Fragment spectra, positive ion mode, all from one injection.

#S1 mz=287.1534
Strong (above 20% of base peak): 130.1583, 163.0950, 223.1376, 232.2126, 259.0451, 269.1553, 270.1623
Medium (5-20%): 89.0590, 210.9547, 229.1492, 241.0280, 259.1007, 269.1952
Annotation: Losses from the precursor: CH2O2 + H2O to 223.1376. Small ions: 130.1583 C8H20N+, 89.0590 C4H9O2+. Formula: undetermined. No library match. Observed at 1.2 min.

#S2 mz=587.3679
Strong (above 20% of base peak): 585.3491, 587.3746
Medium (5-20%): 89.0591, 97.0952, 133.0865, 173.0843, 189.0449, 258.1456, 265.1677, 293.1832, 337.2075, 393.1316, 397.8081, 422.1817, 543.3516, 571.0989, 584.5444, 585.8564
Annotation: Small ions: 89.0591 C4H9O2+. Often a marker: 89.0591 (polyethylene glycol unit); isomers are possible. Formula: undetermined. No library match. Observed at 6.2 min.

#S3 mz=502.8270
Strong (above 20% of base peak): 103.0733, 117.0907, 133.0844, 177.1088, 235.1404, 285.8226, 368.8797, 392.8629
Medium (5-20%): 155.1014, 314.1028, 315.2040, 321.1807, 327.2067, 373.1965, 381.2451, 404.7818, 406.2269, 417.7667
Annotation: Formula: undetermined. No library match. Observed at 4.3 min.

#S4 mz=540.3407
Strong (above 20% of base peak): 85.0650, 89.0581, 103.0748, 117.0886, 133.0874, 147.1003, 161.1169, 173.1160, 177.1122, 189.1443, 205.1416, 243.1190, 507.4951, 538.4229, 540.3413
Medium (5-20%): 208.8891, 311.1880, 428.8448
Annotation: Small ions: 89.0581 C4H9O2+. Often a marker: 89.0581 (polyethylene glycol unit); isomers are possible. Formula: undetermined. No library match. Observed at 5.3 min.

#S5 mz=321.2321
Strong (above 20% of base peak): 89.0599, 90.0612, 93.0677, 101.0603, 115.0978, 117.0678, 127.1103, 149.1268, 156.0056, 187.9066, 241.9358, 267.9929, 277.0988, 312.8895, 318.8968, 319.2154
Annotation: Small ions: 149.1268 C6H17N2O2+, 89.0599 C4H9O2+. Often a marker: 89.0599 (polyethylene glycol unit); isomers are possible. Formula: undetermined. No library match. Observed at 6.1 min.

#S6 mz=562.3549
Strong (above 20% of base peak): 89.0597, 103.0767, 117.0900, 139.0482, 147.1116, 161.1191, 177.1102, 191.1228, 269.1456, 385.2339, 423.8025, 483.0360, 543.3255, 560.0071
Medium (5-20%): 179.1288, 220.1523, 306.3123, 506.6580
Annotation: Small ions: 147.1116 C6H15N2O2+, 89.0597 C4H9O2+. Often a marker: 89.0597 (polyethylene glycol unit); isomers are possible. Formula: undetermined. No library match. Observed at 5.3 min.

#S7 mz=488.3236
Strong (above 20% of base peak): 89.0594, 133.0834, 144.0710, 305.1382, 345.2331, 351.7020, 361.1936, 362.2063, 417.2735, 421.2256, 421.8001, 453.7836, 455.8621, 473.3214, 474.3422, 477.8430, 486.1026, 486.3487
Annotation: Small ions: 89.0594 C4H9O2+. Often a marker: 89.0594 (polyethylene glycol unit); isomers are possible. Formula: undetermined. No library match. Observed at 8.4 min.

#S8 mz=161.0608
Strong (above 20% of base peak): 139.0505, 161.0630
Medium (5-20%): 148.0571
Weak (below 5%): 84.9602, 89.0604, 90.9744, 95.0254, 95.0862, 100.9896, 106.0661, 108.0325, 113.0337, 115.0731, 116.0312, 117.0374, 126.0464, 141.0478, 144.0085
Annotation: Small ions: 95.0862 C7H11+. Formula: undetermined. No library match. Observed at 2.1 min.

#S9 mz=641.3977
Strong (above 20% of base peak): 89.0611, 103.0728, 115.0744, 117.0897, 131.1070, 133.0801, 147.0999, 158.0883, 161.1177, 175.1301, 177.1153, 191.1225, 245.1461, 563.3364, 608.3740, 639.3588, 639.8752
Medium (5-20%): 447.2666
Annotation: Small ions: 89.0611 C4H9O2+. Often a marker: 89.0611 (polyethylene glycol unit); isomers are possible. Formula: undetermined. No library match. Observed at 5.3 min.

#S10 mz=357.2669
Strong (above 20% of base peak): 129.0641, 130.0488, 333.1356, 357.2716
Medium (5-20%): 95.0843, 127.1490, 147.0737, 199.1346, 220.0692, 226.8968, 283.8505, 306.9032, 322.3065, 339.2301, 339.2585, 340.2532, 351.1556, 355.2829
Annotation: Losses from the precursor: H2O to 339.2585. Small ions: 127.1490 C9H19+. Formula: undetermined. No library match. Observed at 5.6 min.

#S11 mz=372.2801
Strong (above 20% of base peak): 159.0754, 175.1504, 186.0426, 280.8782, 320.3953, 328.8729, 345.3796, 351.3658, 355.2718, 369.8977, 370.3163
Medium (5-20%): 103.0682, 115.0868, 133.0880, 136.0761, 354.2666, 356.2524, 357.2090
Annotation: Losses from the precursor: H2O to 354.2666. Small ions: 115.0868 C5H11N2O+. Formula: undetermined. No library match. Observed at 5.2 min.

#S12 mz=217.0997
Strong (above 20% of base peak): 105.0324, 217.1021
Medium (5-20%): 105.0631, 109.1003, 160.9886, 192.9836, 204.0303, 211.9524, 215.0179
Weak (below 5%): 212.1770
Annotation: Formula candidates: C12H13N2O2+ (35% of fragment height). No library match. Observed at 5.4 min.

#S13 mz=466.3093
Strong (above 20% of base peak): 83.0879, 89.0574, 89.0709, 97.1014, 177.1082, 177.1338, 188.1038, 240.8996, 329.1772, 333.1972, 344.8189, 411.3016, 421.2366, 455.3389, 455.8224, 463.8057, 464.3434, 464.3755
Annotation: Small ions: 97.1014 C7H13+, 89.0709 C3H9N2O+. Formula: undetermined. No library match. Observed at 8.4 min.

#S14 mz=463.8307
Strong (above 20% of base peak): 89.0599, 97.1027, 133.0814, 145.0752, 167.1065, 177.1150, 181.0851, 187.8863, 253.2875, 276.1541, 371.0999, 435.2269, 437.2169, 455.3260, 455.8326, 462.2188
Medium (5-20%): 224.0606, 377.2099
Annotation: Small ions: 97.1027 C7H13+, 89.0599 C4H9O2+. Often a marker: 89.0599 (polyethylene glycol unit); isomers are possible. Formula: undetermined. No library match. Observed at 8.4 min.

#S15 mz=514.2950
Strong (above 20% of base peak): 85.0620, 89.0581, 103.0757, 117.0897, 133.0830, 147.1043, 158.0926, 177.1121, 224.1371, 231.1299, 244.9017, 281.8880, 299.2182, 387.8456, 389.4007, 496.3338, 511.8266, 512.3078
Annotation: Small ions: 89.0581 C4H9O2+. Often a marker: 89.0581 (polyethylene glycol unit); isomers are possible. Formula: undetermined. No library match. Observed at 4.5 min.

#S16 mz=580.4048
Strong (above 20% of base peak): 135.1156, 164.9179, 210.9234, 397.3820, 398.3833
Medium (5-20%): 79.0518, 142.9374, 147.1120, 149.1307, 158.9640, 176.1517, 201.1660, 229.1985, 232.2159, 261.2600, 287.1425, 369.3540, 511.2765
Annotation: Formula: undetermined. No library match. Observed at 9.6 min.

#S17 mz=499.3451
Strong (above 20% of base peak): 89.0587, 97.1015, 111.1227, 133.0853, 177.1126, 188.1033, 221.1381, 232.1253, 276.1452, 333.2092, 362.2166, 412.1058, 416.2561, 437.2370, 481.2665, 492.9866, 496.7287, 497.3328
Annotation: Small ions: 97.1015 C7H13+, 89.0587 C4H9O2+. Often a marker: 89.0587 (polyethylene glycol unit); isomers are possible. Formula: undetermined. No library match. Observed at 8.3 min.

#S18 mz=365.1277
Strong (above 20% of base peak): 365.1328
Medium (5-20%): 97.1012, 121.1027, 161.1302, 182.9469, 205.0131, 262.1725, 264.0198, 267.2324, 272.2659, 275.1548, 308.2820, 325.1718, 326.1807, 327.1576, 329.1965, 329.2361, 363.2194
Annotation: Small ions: 121.1027 C9H13+, 97.1012 C7H13+. Formula: undetermined. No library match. Observed at 6.1 min.

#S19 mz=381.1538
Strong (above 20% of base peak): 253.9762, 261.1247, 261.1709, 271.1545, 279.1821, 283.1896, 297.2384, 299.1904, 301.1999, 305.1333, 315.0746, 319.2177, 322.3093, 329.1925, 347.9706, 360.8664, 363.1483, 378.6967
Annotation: Losses from the precursor: SO3 to 301.1999. Formula: undetermined. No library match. Observed at 6.0 min.

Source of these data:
Organism or sample type: Homo sapiens
Mass spectrometer: maXis
Study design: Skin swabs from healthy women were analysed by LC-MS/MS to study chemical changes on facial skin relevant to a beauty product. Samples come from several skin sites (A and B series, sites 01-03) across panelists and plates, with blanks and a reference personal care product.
Extract: ethanol-water 1:1
Clinical group: healthy
Method: C18 reverse phase, ESI positive, maXis
Material: facial skin swab
Data set: Shiseido skin samples
